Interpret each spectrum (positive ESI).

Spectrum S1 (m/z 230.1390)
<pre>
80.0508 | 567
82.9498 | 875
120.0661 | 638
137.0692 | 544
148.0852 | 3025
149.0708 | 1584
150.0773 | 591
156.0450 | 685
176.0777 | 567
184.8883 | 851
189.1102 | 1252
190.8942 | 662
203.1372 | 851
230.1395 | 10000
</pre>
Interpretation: By mass alone: 120.0661 C4H10NO3+, 80.0508 C5H6N+. No confident formula. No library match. RT = 9.5 min

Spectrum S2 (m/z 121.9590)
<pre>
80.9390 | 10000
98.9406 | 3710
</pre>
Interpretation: Reads as inorganic or metal-containing ion. RT = 10.5 min

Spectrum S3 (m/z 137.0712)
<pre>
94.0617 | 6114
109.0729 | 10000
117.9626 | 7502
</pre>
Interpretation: Best ion formula, uncertain: C7H9N2O+. RT = 9.1 min

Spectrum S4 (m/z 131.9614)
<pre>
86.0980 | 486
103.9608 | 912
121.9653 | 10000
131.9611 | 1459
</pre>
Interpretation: Reads as inorganic or metal-containing ion. RT = 9.8 min

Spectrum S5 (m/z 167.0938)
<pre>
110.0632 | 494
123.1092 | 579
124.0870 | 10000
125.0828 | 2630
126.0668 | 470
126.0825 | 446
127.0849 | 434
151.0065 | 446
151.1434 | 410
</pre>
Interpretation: Losses from the precursor: C2H2O to 125.0828, HNCO to 124.0870. Formula candidates: C7H11N4O+ (score 0.59, explains 46%). If C7H11N4O+: main product ions: 126.0668 C5H8N3O+, 125.0828 C5H9N4+, 124.0870 C6H10N3+. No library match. RT = 9.2 min

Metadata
Organism: Homo sapiens
Instrument: impact
Sample metadata: clinical group: healthy; extract: ethanol-water (9:1); method: C18 reverse phase, ESI positive, Maxis Impact HD; time: day 6; material: feces
Data set: Malawi Legume Study
